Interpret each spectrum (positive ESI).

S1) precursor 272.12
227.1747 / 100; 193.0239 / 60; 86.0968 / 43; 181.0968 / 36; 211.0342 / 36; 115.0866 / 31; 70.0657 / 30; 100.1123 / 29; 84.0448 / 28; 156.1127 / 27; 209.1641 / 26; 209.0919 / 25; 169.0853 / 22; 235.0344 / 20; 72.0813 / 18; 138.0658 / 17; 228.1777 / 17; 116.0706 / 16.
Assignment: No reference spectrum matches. No formula scored well. Low-mass fragments fit 116.0706 C5H10NO2+, 115.0866 C5H11N2O+, 72.0813 C4H10N+, 70.0657 C4H8N+. Elutes at 543 s.

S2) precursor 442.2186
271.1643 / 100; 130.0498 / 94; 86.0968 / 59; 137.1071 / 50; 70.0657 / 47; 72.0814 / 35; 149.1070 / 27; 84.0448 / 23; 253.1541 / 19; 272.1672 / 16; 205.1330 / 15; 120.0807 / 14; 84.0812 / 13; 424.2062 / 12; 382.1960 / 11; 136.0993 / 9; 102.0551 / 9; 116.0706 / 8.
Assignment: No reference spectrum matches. No formula scored well. Low-mass fragments fit 149.1070 C9H13N2+, 137.1071 C8H13N2+, 130.0498 C5H8NO3+, 120.0807 C8H10N+, 116.0706 C5H10NO2+, 102.0551 C4H8NO2+, 86.0968 C5H12N+, 84.0812 C5H10N+, 84.0448 C4H6NO+, 72.0814 C4H10N+, 70.0657 C4H8N+. Elutes at 542 s.

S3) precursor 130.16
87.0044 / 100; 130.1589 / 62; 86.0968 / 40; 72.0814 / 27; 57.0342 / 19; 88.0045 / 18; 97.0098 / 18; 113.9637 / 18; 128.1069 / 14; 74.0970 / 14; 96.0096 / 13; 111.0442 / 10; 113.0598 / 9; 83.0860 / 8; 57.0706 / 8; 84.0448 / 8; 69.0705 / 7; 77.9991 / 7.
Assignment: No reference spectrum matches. No formula scored well. Low-mass fragments fit 86.0968 C5H12N+, 74.0970 C4H12N+, 72.0814 C4H10N+, 57.0706 C4H9+. Elutes at 544 s.

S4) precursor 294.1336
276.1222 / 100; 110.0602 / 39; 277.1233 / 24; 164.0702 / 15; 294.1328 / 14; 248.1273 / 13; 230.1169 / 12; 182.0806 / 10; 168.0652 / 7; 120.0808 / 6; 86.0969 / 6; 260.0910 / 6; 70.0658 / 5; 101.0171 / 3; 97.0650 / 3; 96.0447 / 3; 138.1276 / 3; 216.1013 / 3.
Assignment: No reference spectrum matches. No formula scored well. Low-mass fragments fit 120.0808 C8H10N+, 110.0602 C6H8NO+, 86.0969 C5H12N+. Elutes at 548 s.

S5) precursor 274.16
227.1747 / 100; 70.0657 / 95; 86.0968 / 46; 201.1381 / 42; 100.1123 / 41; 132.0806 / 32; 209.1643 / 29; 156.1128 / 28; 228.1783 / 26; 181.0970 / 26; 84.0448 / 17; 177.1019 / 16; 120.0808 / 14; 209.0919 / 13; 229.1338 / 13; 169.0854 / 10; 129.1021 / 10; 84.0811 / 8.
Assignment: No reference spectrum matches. No formula scored well. Low-mass fragments fit 100.1123 C6H14N+, 86.0968 C5H12N+, 84.0811 C5H10N+, 84.0448 C4H6NO+, 70.0657 C4H8N+. Elutes at 541 s.

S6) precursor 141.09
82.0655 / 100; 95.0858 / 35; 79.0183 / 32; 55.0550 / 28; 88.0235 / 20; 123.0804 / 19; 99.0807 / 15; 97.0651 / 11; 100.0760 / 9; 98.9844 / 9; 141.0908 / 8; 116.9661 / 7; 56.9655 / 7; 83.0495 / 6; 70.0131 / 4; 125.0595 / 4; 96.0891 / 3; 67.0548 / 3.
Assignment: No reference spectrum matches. No formula scored well. Low-mass fragments fit 100.0760 C5H10NO+, 99.0807 C6H11O+, 97.0651 C6H9O+, 95.0858 C7H11+, 83.0495 C5H7O+, 82.0655 C5H8N+, 55.0550 C4H7+. Elutes at 541 s.

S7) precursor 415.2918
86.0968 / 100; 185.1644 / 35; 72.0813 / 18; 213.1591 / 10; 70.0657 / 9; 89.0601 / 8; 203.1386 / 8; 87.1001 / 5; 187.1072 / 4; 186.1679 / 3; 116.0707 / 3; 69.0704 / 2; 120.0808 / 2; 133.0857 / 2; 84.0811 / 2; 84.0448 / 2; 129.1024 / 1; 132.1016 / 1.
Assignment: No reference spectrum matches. No formula scored well. Low-mass fragments fit 89.0601 C4H9O2+, 86.0968 C5H12N+, 72.0813 C4H10N+, 70.0657 C4H8N+. Elutes at 553 s.

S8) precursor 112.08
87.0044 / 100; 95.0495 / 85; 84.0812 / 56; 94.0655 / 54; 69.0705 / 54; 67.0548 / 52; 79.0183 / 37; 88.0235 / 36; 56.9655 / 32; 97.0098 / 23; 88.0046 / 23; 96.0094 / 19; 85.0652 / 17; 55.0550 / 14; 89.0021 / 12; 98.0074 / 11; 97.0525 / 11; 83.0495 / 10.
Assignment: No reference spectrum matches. No formula scored well. Elutes at 549 s.

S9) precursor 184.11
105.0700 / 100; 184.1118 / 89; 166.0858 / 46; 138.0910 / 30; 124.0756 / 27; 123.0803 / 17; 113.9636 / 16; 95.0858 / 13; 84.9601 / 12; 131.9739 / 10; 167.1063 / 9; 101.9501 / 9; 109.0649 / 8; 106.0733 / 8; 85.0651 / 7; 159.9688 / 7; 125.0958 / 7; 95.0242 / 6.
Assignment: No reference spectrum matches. No formula scored well. Low-mass fragments fit 109.0649 C7H9O+, 105.0700 C8H9+, 95.0858 C7H11+, 95.0242 C4H3N2O+, 85.0651 C5H9O+. Elutes at 542 s.

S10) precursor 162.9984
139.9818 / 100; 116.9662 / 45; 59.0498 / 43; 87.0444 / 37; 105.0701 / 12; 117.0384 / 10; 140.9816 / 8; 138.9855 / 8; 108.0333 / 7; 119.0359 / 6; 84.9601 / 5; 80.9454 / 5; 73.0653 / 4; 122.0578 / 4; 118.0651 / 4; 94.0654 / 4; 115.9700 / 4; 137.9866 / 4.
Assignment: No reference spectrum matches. No formula scored well. Elutes at 543 s.

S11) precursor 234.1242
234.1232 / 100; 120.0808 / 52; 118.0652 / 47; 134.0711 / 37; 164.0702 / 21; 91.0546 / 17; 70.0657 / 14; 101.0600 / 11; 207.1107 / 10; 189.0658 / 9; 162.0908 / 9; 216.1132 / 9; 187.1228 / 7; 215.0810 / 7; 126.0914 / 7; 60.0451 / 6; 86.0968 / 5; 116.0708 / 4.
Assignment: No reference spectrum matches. No formula scored well. Low-mass fragments fit 134.0711 C7H8N3+, 126.0914 C7H12NO+, 120.0808 C8H10N+, 118.0652 C8H8N+, 116.0708 C5H10NO2+, 101.0600 C5H9O2+, 91.0546 C7H7+, 86.0968 C5H12N+, 70.0657 C4H8N+, 60.0451 C2H6NO+. Elutes at 551 s.

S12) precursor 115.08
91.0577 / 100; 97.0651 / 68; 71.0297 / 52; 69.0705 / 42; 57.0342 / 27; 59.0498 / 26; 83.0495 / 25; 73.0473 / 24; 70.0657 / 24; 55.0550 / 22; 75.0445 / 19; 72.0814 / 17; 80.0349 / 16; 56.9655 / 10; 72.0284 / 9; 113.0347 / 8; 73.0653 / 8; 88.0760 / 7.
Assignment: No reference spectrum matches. No formula scored well. Elutes at 541 s.

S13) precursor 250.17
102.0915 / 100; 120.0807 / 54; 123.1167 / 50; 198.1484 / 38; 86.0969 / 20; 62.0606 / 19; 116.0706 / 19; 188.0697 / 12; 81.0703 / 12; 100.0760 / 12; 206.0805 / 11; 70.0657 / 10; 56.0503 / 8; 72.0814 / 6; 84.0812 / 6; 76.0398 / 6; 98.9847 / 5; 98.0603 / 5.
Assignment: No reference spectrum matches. No formula scored well. Low-mass fragments fit 102.0915 C5H12NO+, 100.0760 C5H10NO+, 86.0969 C5H12N+, 84.0812 C5H10N+, 72.0814 C4H10N+, 70.0657 C4H8N+, 62.0606 C2H8NO+, 56.0503 C3H6N+. Elutes at 542 s.

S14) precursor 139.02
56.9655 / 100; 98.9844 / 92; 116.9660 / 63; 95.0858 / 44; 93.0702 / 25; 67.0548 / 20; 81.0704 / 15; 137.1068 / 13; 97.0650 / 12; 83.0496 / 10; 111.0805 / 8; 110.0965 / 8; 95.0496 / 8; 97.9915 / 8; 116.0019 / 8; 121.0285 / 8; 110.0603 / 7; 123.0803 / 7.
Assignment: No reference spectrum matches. No formula scored well. Low-mass fragments fit 67.0548 C5H7+. Elutes at 547 s.

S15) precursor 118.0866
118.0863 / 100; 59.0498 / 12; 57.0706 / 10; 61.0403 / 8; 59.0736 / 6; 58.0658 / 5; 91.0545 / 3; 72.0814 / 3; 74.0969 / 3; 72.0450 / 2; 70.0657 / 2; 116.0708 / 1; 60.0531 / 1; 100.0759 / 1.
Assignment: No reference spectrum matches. No formula scored well. Low-mass fragments fit 116.0708 C5H10NO2+, 100.0759 C5H10NO+, 74.0969 C4H12N+, 72.0814 C4H10N+, 72.0450 C3H6NO+, 70.0657 C4H8N+, 59.0498 C3H7O+, 58.0658 C3H8N+, 57.0706 C4H9+. Elutes at 546 s.

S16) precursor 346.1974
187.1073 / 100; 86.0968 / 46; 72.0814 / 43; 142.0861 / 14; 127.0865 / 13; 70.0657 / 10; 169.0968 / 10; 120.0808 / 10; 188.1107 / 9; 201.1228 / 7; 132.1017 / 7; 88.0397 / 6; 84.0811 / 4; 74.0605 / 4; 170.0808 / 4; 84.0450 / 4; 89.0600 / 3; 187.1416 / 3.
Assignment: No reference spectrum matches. No formula scored well. Low-mass fragments fit 120.0808 C8H10N+, 88.0397 C3H6NO2+, 86.0968 C5H12N+, 72.0814 C4H10N+, 70.0657 C4H8N+. Elutes at 548 s.

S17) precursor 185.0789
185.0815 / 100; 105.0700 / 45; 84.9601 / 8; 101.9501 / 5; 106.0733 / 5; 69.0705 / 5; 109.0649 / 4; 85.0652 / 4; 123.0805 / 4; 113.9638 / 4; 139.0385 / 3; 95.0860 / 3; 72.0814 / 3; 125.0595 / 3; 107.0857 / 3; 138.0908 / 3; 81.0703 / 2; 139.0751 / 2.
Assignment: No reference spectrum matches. No formula scored well. Low-mass fragments fit 123.0805 C8H11O+, 109.0649 C7H9O+, 85.0652 C5H9O+, 69.0705 C5H9+. Elutes at 540 s.

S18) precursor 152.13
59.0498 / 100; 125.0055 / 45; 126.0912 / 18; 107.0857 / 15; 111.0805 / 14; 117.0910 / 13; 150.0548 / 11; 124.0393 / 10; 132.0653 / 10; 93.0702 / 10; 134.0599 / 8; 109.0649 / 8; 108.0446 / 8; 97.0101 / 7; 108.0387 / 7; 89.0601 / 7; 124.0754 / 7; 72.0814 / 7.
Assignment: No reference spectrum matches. No formula scored well. Low-mass fragments fit 107.0857 C8H11+, 93.0702 C7H9+. Elutes at 542 s.

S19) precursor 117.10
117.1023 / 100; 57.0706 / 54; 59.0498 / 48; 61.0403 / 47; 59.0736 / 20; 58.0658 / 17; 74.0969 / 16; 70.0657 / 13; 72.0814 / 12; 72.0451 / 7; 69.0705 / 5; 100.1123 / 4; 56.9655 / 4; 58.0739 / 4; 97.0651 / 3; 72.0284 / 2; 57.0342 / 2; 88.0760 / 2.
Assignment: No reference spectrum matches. No formula scored well. Elutes at 544 s.

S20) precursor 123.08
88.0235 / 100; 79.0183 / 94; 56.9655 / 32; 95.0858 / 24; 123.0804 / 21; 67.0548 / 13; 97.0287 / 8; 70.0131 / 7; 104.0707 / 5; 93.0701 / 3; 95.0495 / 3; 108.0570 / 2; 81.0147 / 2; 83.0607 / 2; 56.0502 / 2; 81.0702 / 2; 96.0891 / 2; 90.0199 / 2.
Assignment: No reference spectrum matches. No formula scored well. Low-mass fragments fit 95.0858 C7H11+, 79.0183 C5H3O+, 67.0548 C5H7+. Elutes at 543 s.

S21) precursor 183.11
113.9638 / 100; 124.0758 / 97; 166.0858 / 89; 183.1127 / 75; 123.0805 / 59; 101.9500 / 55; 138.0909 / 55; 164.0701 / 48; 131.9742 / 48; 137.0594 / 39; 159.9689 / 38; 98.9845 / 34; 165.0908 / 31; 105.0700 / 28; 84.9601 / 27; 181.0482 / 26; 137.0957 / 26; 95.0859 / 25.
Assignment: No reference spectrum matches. No formula scored well. Elutes at 552 s.

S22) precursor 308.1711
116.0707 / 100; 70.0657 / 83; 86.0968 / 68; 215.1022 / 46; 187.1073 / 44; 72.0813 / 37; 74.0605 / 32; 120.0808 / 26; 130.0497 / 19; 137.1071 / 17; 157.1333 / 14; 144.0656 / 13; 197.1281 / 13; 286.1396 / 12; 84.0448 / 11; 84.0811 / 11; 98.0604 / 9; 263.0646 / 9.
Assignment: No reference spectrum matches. No formula scored well. Low-mass fragments fit 144.0656 C6H10NO3+, 137.1071 C8H13N2+, 130.0497 C5H8NO3+, 116.0707 C5H10NO2+, 98.0604 C5H8NO+, 86.0968 C5H12N+, 84.0811 C5H10N+, 84.0448 C4H6NO+, 74.0605 C3H8NO+, 72.0813 C4H10N+, 70.0657 C4H8N+. Elutes at 545 s.

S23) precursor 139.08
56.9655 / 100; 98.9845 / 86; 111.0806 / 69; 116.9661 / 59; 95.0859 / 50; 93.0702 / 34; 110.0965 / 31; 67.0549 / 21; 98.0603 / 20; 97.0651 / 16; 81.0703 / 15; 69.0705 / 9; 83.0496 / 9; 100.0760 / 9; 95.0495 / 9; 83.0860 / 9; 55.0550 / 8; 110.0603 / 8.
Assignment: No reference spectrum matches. No formula scored well. Elutes at 552 s.

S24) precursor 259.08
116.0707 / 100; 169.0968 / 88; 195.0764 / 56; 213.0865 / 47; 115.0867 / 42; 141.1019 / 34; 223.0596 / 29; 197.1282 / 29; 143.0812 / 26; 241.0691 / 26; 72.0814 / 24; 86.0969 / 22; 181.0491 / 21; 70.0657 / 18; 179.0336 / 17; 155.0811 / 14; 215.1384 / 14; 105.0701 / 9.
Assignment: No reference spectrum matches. No formula scored well. Low-mass fragments fit 143.0812 C6H11N2O2+, 116.0707 C5H10NO2+, 105.0701 C8H9+, 72.0814 C4H10N+, 70.0657 C4H8N+. Elutes at 546 s.

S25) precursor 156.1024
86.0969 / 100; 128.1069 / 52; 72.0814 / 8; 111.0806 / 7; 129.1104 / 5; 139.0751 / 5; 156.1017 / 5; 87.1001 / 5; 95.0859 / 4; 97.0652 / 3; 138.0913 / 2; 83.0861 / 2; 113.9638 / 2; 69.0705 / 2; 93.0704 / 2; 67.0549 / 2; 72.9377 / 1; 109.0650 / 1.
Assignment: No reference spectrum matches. No formula scored well. Low-mass fragments fit 111.0806 C7H11O+, 86.0969 C5H12N+, 72.0814 C4H10N+. Elutes at 552 s.

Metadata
Species: Nostoc punctiforme
Instrument: Q Exactive
Preparation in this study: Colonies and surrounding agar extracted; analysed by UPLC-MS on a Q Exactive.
Medium: BG110 agar (no nitrogen)
Strain: ATCC 29133 (PCC 73102)
Extract: colony and surrounding agar
Genotype: wild type
Dataset: Nostoc punctiforme ATCC 29133
MassIVE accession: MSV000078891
